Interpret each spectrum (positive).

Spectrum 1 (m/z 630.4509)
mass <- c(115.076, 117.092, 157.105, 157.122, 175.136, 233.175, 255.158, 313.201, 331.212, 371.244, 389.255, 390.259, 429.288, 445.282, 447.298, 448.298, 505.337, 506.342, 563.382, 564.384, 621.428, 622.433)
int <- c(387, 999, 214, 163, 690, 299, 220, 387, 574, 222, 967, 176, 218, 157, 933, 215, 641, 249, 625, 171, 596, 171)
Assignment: No annotation. Retention 8.6 min.

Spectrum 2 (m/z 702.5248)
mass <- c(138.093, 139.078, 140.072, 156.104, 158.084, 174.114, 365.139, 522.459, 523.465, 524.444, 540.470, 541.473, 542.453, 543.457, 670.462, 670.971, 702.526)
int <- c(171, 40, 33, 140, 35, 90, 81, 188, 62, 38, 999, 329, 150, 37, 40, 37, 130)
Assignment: Tentatively the lipid HexCer 32:2;O4 (C38H71NO10, [M+H]+). Retention 8.7 min.
Peak formulas, by exact mass: 542.453 C35H60NO3+; 540.470 C32H62NO5+; 522.459 C32H60NO4+; 174.114 C8H16NO3+; 156.104 C8H14NO2+; 138.093 C8H12NO+

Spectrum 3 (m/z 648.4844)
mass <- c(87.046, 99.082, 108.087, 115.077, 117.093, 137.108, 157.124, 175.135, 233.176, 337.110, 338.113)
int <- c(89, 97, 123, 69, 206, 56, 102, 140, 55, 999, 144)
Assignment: Fragments with one fitting formula: 99.082 C6H11O+, 87.046 C4H7O2+. Retention 8.7 min.

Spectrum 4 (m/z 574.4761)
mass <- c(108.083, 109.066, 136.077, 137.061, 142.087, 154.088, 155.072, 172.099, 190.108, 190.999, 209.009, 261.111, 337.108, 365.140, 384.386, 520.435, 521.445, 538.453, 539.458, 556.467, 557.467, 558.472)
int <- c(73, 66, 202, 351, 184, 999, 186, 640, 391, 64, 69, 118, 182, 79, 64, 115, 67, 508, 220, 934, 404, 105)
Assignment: Neutral losses: H2O to 556.467, 2 H2O to 538.453. Retention 8.8 min.

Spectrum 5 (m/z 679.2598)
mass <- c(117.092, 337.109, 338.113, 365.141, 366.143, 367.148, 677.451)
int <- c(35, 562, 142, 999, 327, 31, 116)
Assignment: Candidate ion formulas, none certain: C33H43O15+, score 0.42. Retention 8.8 min.

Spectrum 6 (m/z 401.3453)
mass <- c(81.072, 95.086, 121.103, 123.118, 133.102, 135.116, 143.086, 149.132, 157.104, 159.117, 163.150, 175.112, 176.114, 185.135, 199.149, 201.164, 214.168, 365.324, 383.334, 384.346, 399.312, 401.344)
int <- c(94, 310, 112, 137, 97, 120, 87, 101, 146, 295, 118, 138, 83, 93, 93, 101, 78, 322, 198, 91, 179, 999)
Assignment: Best ion formula, uncertain: C27H45O2+. Class: Steroids and steroid derivatives. Retention 8.9 min.
Chance of each structure for C27H44O2 [M+H]+: alfacalcidol, C=C1C(=CC=C2CCCC3(C)C2CCC3C(C)CCCC(C)C)CC(O)CC1O (0.10); 7-Oxocholesterol, CC(C)CCCC(C)C1CCC2C3C(=O)C=C4CC(O)CCC4(C)C3CCC12C (0.06); 3beta-hydroxy-5-cholesten-26-al, CC(C=O)CCCC(C)C1CCC2C3CC=C4CC(O)CCC4(C)C3CCC12C (0.06); not listed (0.78)
Peak formulas, by exact mass: 401.344 C27H45O2+ precursor; 383.334 C27H43O+ (loss of H2O); 365.324 C27H41+ (loss of 2 H2O); 201.164 C15H21+; 199.149 C15H19+; 185.135 C14H17+; 175.112 C12H15O+; 163.150 C12H19+; 159.117 C12H15+; 149.132 C11H17+; 143.086 C11H11+; 135.116 C10H15+; 133.102 C10H13+; 123.118 C9H15+; 121.103 C9H13+; 95.086 C7H11+

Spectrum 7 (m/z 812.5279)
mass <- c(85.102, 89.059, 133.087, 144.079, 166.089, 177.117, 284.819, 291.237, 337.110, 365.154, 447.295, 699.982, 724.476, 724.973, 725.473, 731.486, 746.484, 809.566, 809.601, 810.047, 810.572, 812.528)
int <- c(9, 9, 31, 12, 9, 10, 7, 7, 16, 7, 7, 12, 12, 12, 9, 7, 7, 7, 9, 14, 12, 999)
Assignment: Fragments with one fitting formula: 89.059 C4H9O2+, 85.102 C6H13+. Retention 9.0 min.

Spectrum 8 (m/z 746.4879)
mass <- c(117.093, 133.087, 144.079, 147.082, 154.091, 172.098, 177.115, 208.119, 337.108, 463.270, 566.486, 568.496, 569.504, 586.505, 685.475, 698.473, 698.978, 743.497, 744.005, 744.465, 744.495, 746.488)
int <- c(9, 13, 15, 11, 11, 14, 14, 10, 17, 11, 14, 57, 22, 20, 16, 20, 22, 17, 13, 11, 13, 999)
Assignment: Fragments with one fitting formula: 117.093 C6H13O2+. Retention 9.0 min.

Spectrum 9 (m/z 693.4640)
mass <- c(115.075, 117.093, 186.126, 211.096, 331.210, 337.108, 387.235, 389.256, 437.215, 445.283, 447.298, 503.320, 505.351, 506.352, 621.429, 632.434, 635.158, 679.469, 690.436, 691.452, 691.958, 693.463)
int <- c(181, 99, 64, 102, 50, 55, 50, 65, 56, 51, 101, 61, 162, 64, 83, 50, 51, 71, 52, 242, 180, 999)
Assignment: Best ion formula, uncertain: C37H66NaO10+. This ion alone may not settle the call. Retention 9.0 min.
Peak formulas, by exact mass: 693.463 C37H66NaO10+ precursor; 621.429 C34H62NaO8+ (loss of C3H4O2); 437.215 C21H34NaO8+; 117.093 C6H13O2+; 115.075 C6H11O2+

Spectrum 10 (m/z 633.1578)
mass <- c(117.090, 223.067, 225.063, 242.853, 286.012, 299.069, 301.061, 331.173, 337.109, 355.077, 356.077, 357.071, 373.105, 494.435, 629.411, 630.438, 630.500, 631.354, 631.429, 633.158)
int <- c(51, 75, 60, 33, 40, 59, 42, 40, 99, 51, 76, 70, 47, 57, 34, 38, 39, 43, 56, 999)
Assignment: Reads as siloxane background ion. This scan alone may not settle the call. Retention 9.0 min.

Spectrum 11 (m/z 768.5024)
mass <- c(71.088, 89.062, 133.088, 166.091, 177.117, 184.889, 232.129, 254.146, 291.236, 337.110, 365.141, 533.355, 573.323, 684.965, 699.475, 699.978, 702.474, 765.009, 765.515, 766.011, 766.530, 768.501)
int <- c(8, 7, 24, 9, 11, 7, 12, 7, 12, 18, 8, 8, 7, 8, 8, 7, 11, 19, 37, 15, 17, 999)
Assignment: Fragments with one fitting formula: 89.062 C4H9O2+. Retention 9.0 min.

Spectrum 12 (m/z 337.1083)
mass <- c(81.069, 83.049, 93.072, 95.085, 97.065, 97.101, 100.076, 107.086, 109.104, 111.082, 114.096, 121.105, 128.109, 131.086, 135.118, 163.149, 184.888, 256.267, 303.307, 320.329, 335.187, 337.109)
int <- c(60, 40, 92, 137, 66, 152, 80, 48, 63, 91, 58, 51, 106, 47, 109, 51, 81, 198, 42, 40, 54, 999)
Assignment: Fragments with one fitting formula: 163.149 C12H19+, 128.109 C7H14NO+, 97.101 C7H13+. Retention 9.1 min.

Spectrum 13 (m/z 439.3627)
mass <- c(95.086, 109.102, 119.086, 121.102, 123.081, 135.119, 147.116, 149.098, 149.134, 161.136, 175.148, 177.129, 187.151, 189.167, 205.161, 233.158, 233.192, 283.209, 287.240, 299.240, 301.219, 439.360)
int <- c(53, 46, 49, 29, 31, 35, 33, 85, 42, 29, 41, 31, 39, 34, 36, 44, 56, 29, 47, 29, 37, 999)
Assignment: Best ion formula, uncertain: C30H47O2+. This scan alone may not settle the call. Retention 9.1 min.
Peak formulas, by exact mass: 439.360 C30H47O2+ precursor; 301.219 C20H29O2+; 299.240 C21H31O+; 287.240 C20H31O+; 283.209 C20H27O+; 233.192 C16H25O+; 205.161 C14H21O+; 177.129 C12H17O+; 175.148 C13H19+; 149.134 C11H17+; 149.098 C10H13O+; 147.116 C11H15+; 135.119 C10H15+; 123.081 C8H11O+; 121.102 C9H13+; 119.086 C9H11+; 109.102 C8H13+; 95.086 C7H11+

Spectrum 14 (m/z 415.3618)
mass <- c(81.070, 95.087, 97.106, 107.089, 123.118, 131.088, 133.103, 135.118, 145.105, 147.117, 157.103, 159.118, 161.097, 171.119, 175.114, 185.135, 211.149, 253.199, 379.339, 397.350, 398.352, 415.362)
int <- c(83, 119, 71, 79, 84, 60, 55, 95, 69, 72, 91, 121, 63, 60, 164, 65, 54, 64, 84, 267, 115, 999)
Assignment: Neutral losses: H2O to 397.350, 2 H2O to 379.339. Candidate ion formulas, none certain: C28H47O2+, score 0.69. Under C28H47O2+: fragment formulas: 397.350 C28H45O+, 379.339 C28H43+, 211.149 C16H19+, 185.135 C14H17+, 175.114 C12H15O+, 171.119 C13H15+, 161.097 C11H13O+, 159.118 C12H15+, 157.103 C12H13+, 147.117 C11H15+, 135.118 C10H15+, 133.103 C10H13+, 123.118 C9H15+, 95.087 C7H11+, 81.070 C6H9+. Retention 9.1 min.

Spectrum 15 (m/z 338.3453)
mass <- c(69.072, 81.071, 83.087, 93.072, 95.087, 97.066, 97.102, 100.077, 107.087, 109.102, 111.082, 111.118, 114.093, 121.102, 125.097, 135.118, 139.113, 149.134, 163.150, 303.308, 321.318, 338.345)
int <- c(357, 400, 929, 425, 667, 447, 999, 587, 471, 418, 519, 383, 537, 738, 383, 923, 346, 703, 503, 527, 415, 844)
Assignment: Ion C22H44NO+, likely [M+H]+ of C22H43NO; structure open. Class: Fatty Acyls. Retention 9.2 min.
Peak formulas, by exact mass: 338.345 C22H44NO+ precursor; 321.318 C22H41O+ (loss of NH3); 303.308 C22H39+ (loss of H2O + NH3); 163.150 C12H19+; 149.134 C11H17+; 139.113 C9H15O+; 135.118 C10H15+; 125.097 C8H13O+; 121.102 C9H13+; 114.093 C6H12NO+; 111.118 C8H15+; 111.082 C7H11O+; 109.102 C8H13+; 107.087 C8H11+; 100.077 C5H10NO+; 97.102 C7H13+; 97.066 C6H9O+; 95.087 C7H11+; 93.072 C7H9+; 83.087 C6H11+; 81.071 C6H9+

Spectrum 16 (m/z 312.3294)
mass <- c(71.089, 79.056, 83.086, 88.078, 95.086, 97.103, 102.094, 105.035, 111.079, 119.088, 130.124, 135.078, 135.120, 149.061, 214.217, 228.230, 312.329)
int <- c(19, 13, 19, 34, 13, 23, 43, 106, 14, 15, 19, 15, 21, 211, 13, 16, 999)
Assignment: Ion C20H42NO+, likely [M+H]+ of C20H41NO; structure open. Retention 9.2 min.

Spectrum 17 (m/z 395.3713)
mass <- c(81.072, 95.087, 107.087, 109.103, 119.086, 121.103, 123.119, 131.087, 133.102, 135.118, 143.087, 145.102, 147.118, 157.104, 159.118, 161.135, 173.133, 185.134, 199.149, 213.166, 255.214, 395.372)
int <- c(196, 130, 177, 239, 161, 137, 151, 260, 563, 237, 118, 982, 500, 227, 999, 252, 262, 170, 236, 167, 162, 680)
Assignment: Best ion formula, uncertain: C29H47+. Class: Steroids and steroid derivatives. This scan alone may not settle the call. Retention 9.2 min.
Chance of each structure: Ikshusterol, CCC(CCC(C)C1CCC2C3C(O)C=C4CC(O)CCC4(C)C3CCC12C)C(C)C as [M+H-2H2O]+ (0.15); Stigmast-4-ene-3,6-diol, CCC(CCC(C)C1CCC2C3CC(O)C4=CC(O)CCC4(C)C3CCC12C)C(C)C as [M+H-2H2O]+ (0.04); CCC(CCC(C)C1CCC2C3C=CC4=CC=CCC4(C)C3CCC12C)C(C)C as [M+H]+ (0.03); not listed (0.78)
Peak formulas, by exact mass: 395.372 C29H47+ precursor; 255.214 C19H27+; 213.166 C16H21+; 199.149 C15H19+; 185.134 C14H17+; 173.133 C13H17+; 161.135 C12H17+; 159.118 C12H15+; 147.118 C11H15+; 145.102 C11H13+; 143.087 C11H11+; 135.118 C10H15+; 133.102 C10H13+; 131.087 C10H11+; 123.119 C9H15+; 121.103 C9H13+; 119.086 C9H11+; 109.103 C8H13+; 107.087 C8H11+; 95.087 C7H11+; 81.072 C6H9+

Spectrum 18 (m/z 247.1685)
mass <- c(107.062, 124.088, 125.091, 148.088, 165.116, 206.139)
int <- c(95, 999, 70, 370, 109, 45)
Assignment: Best ion formula, uncertain: C12H19N6+. Retention 9.2 min.
Peak formulas, by exact mass: 206.139 C10H16N5+ (loss of C2H3N); 165.116 C8H13N4+ (loss of C4H6N2); 148.088 C8H10N3+ (loss of C4H9N3); 124.088 C6H10N3+; 107.062 C6H7N2+

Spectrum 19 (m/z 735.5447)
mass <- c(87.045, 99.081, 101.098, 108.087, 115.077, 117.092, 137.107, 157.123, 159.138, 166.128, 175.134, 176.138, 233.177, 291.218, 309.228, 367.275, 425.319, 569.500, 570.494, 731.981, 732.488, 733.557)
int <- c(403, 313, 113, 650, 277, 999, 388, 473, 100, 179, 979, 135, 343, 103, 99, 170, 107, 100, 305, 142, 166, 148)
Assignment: Fragments with one fitting formula: 115.077 C6H11O2+, 87.045 C4H7O2+. Retention 9.3 min.

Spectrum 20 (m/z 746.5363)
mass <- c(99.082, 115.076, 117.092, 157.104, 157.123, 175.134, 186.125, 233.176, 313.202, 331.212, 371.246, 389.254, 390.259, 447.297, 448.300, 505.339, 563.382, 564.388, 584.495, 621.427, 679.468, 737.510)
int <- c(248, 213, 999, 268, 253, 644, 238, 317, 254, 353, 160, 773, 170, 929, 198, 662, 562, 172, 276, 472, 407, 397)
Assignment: Candidate ion formulas, none certain: C47H72NO6+, score 0.10. Retention 9.3 min.

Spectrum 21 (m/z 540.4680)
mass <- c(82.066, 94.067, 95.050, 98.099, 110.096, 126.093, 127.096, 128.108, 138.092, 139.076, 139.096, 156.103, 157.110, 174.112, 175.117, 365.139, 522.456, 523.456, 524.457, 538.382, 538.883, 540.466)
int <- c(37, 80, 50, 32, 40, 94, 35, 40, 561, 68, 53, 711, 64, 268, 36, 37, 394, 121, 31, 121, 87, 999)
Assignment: Likely the lipid Cer 32:2;O4 (C32H61NO5, [M+H]+). This scan alone may not settle the call. Retention 9.3 min.
Peak formulas, by exact mass: 540.466 C32H62NO5+ precursor; 522.456 C32H60NO4+ (loss of H2O); 174.112 C8H16NO3+; 156.103 C8H14NO2+; 139.076 C8H11O2+; 138.092 C8H12NO+; 128.108 C7H14NO+; 126.093 C7H12NO+; 110.096 C7H12N+; 95.050 C6H7O+; 94.067 C6H8N+; 82.066 C5H8N+

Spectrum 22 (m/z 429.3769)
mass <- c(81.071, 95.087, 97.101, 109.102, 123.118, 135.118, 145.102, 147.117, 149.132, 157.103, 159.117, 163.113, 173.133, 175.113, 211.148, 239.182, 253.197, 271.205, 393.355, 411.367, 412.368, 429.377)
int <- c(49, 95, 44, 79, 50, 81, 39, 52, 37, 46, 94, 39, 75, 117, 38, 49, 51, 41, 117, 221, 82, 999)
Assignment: Tentatively CCC(CCC(C)C1CCC2C3C(=O)C=C4CC(O)CCC4(C)C3CCC12C)C(C)C or a related isomer (C29H48O2, [M+H]+). Class: Steroids and steroid derivatives. Retention 9.4 min.
Chance of each structure for C29H48O2 [M+H]+: CCC(CCC(C)C1CCC2C3C(=O)C=C4CC(O)CCC4(C)C3CCC12C)C(C)C (0.20); 6alpha-hydroxystigmast-4-en-3-one, CCC(CCC(C)C1CCC2C3CC(O)C4=CC(=O)CCC4(C)C3CCC12C)C(C)C (0.10); CCC(CCC(C)C1CCC2C3C(C=O)=C4CC(O)CCC4(C)C3CCC12C)C(C)C (0.05); not listed (0.65)
Peak formulas, by exact mass: 429.377 C29H49O2+ precursor; 411.367 C29H47O+ (loss of H2O); 393.355 C29H45+ (loss of 2 H2O); 271.205 C19H27O+; 211.148 C16H19+; 175.113 C12H15O+; 173.133 C13H17+; 163.113 C11H15O+; 159.117 C12H15+; 157.103 C12H13+; 149.132 C11H17+; 147.117 C11H15+; 145.102 C11H13+; 135.118 C10H15+; 123.118 C9H15+; 109.102 C8H13+; 97.101 C7H13+; 95.087 C7H11+; 81.071 C6H9+

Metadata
Instrument: maXis
This injection: dose: high; material: swab
Title: International Space Station Swab Testing - Maxis
Accession: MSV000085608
